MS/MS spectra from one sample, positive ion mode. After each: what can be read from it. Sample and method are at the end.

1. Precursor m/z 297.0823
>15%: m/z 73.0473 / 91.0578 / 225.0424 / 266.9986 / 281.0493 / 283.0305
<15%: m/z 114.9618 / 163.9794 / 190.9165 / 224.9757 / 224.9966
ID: Reads as iron adduct ion (FeC10H25O4S+). Confidence 0.68. Elutes at 8.4 min.

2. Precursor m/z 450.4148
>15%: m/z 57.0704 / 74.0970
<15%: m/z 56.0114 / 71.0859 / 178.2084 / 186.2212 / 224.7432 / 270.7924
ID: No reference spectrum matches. No formula scored well. By mass alone: 74.0970 C4H12N+, 71.0859 C5H11+. Elutes at 7.7 min.

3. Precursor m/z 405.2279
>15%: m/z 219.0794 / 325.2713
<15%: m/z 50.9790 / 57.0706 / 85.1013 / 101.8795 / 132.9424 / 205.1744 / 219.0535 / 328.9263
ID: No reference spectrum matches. No formula scored well. Losses from the precursor: SO3 to 325.2713. By mass alone: 85.1013 C6H13+. Elutes at 8.2 min.

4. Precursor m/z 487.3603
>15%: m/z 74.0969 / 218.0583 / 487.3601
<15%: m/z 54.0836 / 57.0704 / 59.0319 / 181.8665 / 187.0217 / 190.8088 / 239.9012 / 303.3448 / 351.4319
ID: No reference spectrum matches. No formula scored well. By mass alone: 74.0969 C4H12N+, 57.0704 C4H9+. Elutes at 7.1 min.

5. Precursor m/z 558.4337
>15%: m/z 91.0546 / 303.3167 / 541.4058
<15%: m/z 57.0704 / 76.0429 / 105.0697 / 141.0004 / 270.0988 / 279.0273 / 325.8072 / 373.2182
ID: Best ion formula, uncertain: C35H60NO2S+. Confidence 0.59. Elutes at 7.9 min.
Peaks:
  141.0004 = C6H5O2S+
  105.0697 = C8H9+
  91.0546 = C7H7+
  57.0704 = C4H9+
Structure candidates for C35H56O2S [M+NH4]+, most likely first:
  CCCCCCCCCCCCc1ccc(S(=O)(=O)c2ccc(CCCCCCCCCCC)cc2)cc1 (in silico), p=0.17
  none of these, p=0.83

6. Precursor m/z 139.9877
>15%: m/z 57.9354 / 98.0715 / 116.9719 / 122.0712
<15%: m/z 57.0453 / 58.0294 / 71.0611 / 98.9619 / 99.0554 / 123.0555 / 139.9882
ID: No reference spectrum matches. No formula scored well. Elutes at 7.4 min.

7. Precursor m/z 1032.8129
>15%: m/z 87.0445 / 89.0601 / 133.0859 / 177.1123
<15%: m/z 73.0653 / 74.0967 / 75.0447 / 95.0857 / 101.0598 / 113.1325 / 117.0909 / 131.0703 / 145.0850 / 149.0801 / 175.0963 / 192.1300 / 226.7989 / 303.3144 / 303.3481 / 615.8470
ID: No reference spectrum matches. No formula scored well. By mass alone: 133.0859 C6H13O3+, 131.0703 C6H11O3+, 117.0909 C6H13O2+, 113.1325 C8H17+, 101.0598 C5H9O2+, 95.0857 C7H11+, 89.0601 C4H9O2+, 87.0445 C4H7O2+, 74.0967 C4H12N+, 73.0653 C4H9O+. Elutes at 6.7 min.

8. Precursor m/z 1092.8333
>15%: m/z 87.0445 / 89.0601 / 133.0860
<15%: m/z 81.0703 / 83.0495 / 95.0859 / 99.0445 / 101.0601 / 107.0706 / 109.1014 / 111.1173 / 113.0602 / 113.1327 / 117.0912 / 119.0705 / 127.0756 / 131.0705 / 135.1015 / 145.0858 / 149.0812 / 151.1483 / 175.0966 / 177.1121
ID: Best ion formula, uncertain: C67H115NO8P+. Confidence 0.51. Elutes at 6.6 min.
Peaks:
  131.0705 = C6H11O3+
  117.0912 = C6H13O2+
  113.1327 = C8H17+
  101.0601 = C5H9O2+
  95.0859 = C7H11+
  87.0445 = C4H7O2+

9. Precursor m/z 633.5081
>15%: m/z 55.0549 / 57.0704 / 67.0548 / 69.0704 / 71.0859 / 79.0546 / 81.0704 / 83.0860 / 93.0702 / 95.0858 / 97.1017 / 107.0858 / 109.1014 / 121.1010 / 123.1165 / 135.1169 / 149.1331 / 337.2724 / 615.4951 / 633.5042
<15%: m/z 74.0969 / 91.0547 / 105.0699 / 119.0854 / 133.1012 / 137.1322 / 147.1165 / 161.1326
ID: Best ion formula, uncertain: C39H69O6+. Elutes at 6.7 min.
Peaks:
  633.5042 = C39H69O6+ precursor
  161.1326 = C12H17+
  149.1331 = C11H17+
  147.1165 = C11H15+
  137.1322 = C10H17+
  135.1169 = C10H15+
  133.1012 = C10H13+
  123.1165 = C9H15+
  121.1010 = C9H13+
  119.0854 = C9H11+
  109.1014 = C8H13+
  107.0858 = C8H11+
  105.0699 = C8H9+
  97.1017 = C7H13+
  95.0858 = C7H11+
  93.0702 = C7H9+
  91.0547 = C7H7+
  83.0860 = C6H11+
  81.0704 = C6H9+
  79.0546 = C6H7+
  71.0859 = C5H11+
  69.0704 = C5H9+
  67.0548 = C5H7+
  57.0704 = C4H9+
  55.0549 = C4H7+

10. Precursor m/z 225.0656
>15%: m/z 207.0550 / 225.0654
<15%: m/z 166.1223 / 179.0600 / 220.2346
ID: [M+H]+ of C13H8N2O2; a weak lead is phenazine-1-carboxylic acid, O=C(O)c1cccc2nc3ccccc3nc12 or something close to it. Confidence 0.52. Elutes at 7.5 min.
Peaks:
  225.0654 = C13H9N2O2+ precursor
  207.0550 = C13H7N2O+ (loss of H2O)
  179.0600 = C12H7N2+ (loss of CH2O2)
Structure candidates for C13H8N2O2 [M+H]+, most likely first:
  phenazine-1-carboxylic acid, O=C(O)c1cccc2nc3ccccc3nc12, p=0.48
  none of these, p=0.52

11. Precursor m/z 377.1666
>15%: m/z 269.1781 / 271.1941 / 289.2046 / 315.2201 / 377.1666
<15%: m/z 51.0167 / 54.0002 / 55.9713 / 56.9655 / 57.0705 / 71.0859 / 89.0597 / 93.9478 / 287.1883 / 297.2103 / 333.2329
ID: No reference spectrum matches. No formula scored well. By mass alone: 89.0597 C4H9O2+, 71.0859 C5H11+. Elutes at 8.3 min.

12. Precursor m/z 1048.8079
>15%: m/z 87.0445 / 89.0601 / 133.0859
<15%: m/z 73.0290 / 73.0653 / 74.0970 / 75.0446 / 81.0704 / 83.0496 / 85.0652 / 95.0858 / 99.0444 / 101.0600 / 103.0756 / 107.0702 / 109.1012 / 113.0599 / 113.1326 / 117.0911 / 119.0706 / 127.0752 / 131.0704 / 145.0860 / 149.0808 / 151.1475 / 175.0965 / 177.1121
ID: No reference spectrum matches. No formula scored well. By mass alone: 133.0859 C6H13O3+, 131.0704 C6H11O3+, 117.0911 C6H13O2+, 113.1326 C8H17+, 101.0600 C5H9O2+, 95.0858 C7H11+, 89.0601 C4H9O2+, 87.0445 C4H7O2+, 73.0653 C4H9O+. Elutes at 6.6 min.

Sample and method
Organism: Streptomyces sp.
Mass spectrometer: Q Exactive HF
Project: Tuebingen Natural Product discover Class
